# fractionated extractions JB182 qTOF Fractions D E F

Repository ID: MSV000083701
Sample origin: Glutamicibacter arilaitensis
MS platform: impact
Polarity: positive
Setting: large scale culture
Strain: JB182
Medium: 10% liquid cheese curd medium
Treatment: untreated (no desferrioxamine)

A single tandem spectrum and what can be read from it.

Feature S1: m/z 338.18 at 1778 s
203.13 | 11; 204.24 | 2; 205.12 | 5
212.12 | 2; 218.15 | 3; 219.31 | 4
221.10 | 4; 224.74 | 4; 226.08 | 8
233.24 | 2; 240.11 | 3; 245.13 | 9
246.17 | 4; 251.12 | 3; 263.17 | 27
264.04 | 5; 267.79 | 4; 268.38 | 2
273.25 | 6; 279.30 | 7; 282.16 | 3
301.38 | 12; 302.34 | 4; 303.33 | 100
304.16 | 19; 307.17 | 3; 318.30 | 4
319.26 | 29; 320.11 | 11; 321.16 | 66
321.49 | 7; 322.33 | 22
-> Best ion formula, uncertain: C14H28NO8+. The call may need more than this one scan.
